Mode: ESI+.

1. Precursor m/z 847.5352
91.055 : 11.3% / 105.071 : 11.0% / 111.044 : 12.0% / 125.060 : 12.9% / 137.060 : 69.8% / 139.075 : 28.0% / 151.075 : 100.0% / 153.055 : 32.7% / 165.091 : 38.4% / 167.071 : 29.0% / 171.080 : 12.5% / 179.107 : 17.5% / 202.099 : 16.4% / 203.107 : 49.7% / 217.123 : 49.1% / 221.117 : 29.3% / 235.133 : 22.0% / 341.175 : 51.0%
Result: Fragments with one fitting formula: 165.091 C10H13O2+, 151.075 C9H11O2+, 137.060 C8H9O2+. No formula scored well. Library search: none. Collision energy 27.5.

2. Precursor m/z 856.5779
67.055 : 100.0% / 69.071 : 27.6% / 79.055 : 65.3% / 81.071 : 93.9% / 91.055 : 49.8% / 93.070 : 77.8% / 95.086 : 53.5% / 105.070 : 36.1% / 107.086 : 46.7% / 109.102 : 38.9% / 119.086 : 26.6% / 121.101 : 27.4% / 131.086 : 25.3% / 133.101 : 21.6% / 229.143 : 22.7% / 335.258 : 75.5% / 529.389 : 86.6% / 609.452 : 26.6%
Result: Fragments with one fitting formula: 95.086 C7H11+, 93.070 C7H9+, 91.055 C7H7+. No formula scored well. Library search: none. Collision energy 27.5.

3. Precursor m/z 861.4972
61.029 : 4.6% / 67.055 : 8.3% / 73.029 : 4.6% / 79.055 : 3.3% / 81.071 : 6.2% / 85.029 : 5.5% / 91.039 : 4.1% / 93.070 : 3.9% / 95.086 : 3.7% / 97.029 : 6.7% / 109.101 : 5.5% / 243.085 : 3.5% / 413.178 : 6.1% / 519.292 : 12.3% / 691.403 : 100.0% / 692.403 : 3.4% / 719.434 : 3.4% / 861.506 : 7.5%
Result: Fragments with one fitting formula: 109.101 C8H13+, 97.029 C5H5O2+, 85.029 C4H5O2+. No formula scored well. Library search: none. Collision energy 27.5.

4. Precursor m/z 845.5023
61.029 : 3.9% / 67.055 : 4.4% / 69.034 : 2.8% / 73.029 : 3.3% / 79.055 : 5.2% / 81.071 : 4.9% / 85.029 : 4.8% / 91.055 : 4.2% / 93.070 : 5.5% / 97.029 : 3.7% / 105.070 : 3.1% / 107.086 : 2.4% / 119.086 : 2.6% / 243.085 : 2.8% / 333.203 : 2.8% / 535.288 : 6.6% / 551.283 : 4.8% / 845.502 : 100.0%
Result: Fragments with one fitting formula: 105.070 C8H9+, 97.029 C5H5O2+, 93.070 C7H9+. No formula scored well. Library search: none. Collision energy 27.5.

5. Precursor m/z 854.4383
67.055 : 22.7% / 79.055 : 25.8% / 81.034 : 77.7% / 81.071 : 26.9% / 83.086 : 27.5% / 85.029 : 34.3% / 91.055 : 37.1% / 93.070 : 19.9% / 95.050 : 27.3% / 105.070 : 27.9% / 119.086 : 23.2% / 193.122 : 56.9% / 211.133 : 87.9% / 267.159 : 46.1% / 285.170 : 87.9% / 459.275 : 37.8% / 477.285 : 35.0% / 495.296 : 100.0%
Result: Tentative composition C39H68NO19+. Estimated probability 0.63. Collision energy 27.5.

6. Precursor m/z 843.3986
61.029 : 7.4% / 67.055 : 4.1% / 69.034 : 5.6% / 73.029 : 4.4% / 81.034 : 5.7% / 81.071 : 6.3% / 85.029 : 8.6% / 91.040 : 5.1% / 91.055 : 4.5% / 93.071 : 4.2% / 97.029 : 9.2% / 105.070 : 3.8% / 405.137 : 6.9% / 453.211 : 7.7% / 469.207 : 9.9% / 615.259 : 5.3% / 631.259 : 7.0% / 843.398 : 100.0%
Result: Fragments with one fitting formula: 105.070 C8H9+, 97.029 C5H5O2+. No formula scored well. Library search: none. Collision energy 27.5.

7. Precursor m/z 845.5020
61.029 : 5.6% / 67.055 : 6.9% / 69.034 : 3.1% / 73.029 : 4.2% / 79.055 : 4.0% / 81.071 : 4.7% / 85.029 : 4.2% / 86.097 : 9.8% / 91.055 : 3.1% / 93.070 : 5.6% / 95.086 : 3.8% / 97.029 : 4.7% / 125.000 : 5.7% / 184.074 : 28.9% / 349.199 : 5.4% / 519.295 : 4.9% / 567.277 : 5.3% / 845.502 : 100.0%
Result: Fragments with one fitting formula: 97.029 C5H5O2+, 95.086 C7H11+, 93.070 C7H9+. No formula scored well. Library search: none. Collision energy 27.5.

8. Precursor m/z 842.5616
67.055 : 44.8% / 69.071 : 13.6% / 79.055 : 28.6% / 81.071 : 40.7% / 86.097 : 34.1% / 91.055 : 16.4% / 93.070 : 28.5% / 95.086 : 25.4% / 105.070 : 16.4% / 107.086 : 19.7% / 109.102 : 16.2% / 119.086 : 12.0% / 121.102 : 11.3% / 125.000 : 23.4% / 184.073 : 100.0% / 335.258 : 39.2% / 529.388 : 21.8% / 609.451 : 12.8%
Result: Fragments with one fitting formula: 107.086 C8H11+, 95.086 C7H11+, 93.070 C7H9+. No formula scored well. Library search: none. Collision energy 27.5.

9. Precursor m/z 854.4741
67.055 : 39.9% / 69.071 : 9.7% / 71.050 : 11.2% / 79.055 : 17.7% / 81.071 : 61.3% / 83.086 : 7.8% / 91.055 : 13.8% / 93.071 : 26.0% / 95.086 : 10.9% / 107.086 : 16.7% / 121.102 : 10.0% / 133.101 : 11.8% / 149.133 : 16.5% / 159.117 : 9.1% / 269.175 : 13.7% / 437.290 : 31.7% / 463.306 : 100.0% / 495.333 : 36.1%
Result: Fragments: 495.333 C28H47O7+, 463.306 C27H43O6+, 437.290 C25H41O6+, 93.071 C7H9+, 81.071 C6H9+, 67.055 C5H7+. C40H72NO18+; most likely C40H68O18 as [M+NH4]+. No structure assigned. Estimated probability 0.77. Collision energy 27.5.

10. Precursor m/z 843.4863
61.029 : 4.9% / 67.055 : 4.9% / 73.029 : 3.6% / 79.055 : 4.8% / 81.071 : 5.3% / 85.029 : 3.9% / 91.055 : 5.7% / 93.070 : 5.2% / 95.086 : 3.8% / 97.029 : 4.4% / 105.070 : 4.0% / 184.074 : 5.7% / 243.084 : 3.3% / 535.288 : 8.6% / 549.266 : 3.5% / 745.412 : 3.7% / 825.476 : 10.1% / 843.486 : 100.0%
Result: Precursor loses H2O to 825.476. Fragments with one fitting formula: 105.070 C8H9+, 97.029 C5H5O2+, 93.070 C7H9+. No formula scored well. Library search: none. Collision energy 27.5.

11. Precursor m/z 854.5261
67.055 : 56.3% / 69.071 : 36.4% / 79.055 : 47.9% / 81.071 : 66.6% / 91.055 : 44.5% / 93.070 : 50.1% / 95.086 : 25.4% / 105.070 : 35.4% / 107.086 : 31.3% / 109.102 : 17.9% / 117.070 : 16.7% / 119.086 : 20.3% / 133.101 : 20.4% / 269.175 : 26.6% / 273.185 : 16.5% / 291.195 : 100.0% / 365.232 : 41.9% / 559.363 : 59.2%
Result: Fragments with one fitting formula: 105.070 C8H9+, 93.070 C7H9+, 91.055 C7H7+. No formula scored well. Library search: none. Collision energy 27.5.

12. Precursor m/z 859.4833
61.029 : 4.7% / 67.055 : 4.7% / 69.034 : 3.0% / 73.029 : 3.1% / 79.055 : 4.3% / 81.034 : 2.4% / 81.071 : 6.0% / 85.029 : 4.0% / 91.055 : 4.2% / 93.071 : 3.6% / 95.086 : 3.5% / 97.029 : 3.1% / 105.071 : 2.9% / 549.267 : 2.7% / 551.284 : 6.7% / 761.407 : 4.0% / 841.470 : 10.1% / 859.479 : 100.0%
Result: Fragments: 551.284 C27H44NaO10+, 91.055 C7H7+, 81.071 C6H9+, 79.055 C6H7+, 67.055 C5H7+, 61.029 C2H5O2+. Tentative composition C45H72NaO14+. Estimated probability 0.65. Collision energy 27.5.

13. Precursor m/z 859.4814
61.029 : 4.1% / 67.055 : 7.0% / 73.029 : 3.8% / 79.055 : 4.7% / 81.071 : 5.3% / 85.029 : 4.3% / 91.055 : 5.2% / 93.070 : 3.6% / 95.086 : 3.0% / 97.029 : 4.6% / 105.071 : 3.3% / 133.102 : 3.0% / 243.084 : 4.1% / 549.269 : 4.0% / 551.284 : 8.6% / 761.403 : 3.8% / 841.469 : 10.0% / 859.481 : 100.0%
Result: Tentative composition C45H72NaO14+. Estimated probability 0.65. Collision energy 27.5.

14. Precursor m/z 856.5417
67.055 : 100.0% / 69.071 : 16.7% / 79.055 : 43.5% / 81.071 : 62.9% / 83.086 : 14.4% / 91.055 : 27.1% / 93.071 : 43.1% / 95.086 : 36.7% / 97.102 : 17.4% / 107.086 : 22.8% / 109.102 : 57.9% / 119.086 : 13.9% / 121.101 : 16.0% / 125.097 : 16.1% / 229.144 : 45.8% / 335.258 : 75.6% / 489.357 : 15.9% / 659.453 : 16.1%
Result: Fragments with one fitting formula: 109.102 C8H13+, 95.086 C7H11+, 93.071 C7H9+. No formula scored well. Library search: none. Collision energy 27.5.

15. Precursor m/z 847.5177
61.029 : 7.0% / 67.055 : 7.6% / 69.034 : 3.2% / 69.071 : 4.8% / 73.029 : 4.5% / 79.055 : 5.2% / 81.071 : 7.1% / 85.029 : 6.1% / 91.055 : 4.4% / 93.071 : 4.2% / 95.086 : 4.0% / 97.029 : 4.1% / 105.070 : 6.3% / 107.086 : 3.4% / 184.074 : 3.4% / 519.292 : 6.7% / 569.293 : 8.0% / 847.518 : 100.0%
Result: Fragments with one fitting formula: 107.086 C8H11+, 105.070 C8H9+, 97.029 C5H5O2+. No formula scored well. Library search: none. Collision energy 27.5.

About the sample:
Source given for the study: Punica granatum
MS platform: Q Exactive
Study: Reference metabolome of Punica granatum, several tissues, redundant spectra removed
